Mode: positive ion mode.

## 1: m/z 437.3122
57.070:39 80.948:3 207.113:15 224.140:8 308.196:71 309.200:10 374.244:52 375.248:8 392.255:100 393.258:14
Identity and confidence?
Ion formula probably C23H41N4O4+. RT 247 s.
Peaks:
  m/z 57.070 C4H9+
  m/z 207.113 C11H15N2O2+
  m/z 224.140 C11H18N3O2+
  m/z 308.196 C16H26N3O3+
  m/z 374.244 C21H32N3O3+ (loss of C2H9NO)
  m/z 392.255 C21H34N3O4+ (loss of C2H7N)

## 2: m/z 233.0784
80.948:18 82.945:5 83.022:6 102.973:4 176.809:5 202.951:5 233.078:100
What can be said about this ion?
Ion formula probably C11H14NaO4+. This scan alone may not settle the call. RT 245 s.

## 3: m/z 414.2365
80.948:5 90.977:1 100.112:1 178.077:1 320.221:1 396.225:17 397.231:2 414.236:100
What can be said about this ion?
Likely formula C21H33N3O4 ([M+Na]+, ion C21H33N3NaO4+). Another ion of the same compound would help confirm this. RT 248 s.
Peaks:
  m/z 100.112 C6H14N+
  m/z 320.221 C19H30NO3+ (loss of C2H3N2NaO)
  m/z 396.225 C21H31N3NaO3+ (loss of H2O)
  m/z 414.236 C21H33N3NaO4+ precursor

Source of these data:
Sample origin: Leptospira
Acquired on: Q Exactive
Preparation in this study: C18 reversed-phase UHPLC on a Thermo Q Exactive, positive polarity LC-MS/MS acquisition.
Method: C18 RP-UHPLC Q Exactive positive mode
Accession: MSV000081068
